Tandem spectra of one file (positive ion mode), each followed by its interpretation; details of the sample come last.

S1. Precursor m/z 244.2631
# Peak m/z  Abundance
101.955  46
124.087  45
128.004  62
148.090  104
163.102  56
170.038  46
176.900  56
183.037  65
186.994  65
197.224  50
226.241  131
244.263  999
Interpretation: Best ion formula, uncertain: C15H34NO+. Eluted at 302 s.

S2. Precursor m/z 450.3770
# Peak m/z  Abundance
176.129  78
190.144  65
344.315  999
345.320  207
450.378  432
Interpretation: [M+H]+ of C24H51NO6; a weak lead is CCCCCCCCCCCCN(CCOCCOCCO)CCOCCOCCO or something close to it. Estimated probability 0.68. Eluted at 301 s.
Peak formulas, by exact mass: m/z 176.129 C8H18NO3+; m/z 190.144 C9H20NO3+; m/z 344.315 C20H42NO3+ loss of C4H10O3; m/z 450.378 C24H52NO6+ (precursor)
Ranked candidates for C24H51NO6 [M+H]+: 0.68 CCCCCCCCCCCCN(CCOCCOCCO)CCOCCOCCO; 0.32 other

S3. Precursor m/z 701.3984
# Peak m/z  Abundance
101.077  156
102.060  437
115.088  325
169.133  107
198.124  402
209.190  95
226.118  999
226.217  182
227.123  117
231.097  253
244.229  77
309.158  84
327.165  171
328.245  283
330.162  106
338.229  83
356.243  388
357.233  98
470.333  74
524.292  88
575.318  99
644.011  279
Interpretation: Fragments with one fitting formula: 115.088 C5H11N2O+. Tentative formulas, best first: C42H52F3N4O2+ 0.30; C40H51F2N6O3+ 0.24. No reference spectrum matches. Eluted at 308 s.

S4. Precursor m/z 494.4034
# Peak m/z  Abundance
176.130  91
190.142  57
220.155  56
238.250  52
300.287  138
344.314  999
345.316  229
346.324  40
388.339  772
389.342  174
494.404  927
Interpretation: Composition C26H56NO7+; not identified further. This scan alone may not settle the call. Eluted at 304 s.

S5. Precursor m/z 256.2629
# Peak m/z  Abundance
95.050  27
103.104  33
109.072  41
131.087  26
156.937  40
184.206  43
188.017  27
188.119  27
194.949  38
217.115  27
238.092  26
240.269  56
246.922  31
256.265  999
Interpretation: Best ion formula, uncertain: C16H34NO+. Eluted at 309 s.

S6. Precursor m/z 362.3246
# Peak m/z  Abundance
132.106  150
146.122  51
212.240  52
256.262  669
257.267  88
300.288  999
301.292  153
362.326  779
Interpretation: Tentative formulas, best first: C20H44NO4+ 0.84. Top candidate: [M+H]+ of C20H43NO4. Assuming C20H44NO4+: assigned ions: 300.288 C18H38NO2+, 256.262 C16H34NO+. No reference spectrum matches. Eluted at 304 s.

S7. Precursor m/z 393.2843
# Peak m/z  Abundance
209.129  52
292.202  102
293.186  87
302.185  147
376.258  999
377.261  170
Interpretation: Tentatively CC(C)(C)C(=O)Nc1cc(NC(=O)C(C)(C)C)cc(NC(=O)C(C)(C)C)c1 (C21H33N3O3, [M+NH4]+). Class: Benzene and substituted derivatives. Estimated probability 0.67. Eluted at 312 s.
Peak formulas, by exact mass: m/z 209.129 C11H17N2O2+ loss of C10H20N2O; m/z 292.202 C16H26N3O2+ loss of C5H11NO; m/z 293.186 C16H25N2O3+ loss of C5H12N2; m/z 376.258 C21H34N3O3+ loss of NH3
Ranked candidates for C21H33N3O3 [M+NH4]+: 0.67 CC(C)(C)C(=O)Nc1cc(NC(=O)C(C)(C)C)cc(NC(=O)C(C)(C)C)c1; 0.05 N-[3,5-bis(2-methylbutanoylamino)phenyl]-2-methylbutanamide, CCC(C)C(=O)Nc1cc(NC(=O)C(C)CC)cc(NC(=O)C(C)CC)c1; 0.28 other

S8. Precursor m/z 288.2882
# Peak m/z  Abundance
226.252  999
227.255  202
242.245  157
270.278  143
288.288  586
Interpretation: Neutral losses: H2O to 270.278. Tentative formulas, best first: C17H38NO2+ 0.65. Top candidate: [M+H]+ of C17H37NO2. Assuming C17H38NO2+: fragment formulas: 270.278 C17H36NO+, 226.252 C15H32N+. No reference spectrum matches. Eluted at 304 s.

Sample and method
Sample origin: Bacillus subtilis
MS platform: maXis
Strain: EA-CB0015
Genotype: morphotype ML
Project: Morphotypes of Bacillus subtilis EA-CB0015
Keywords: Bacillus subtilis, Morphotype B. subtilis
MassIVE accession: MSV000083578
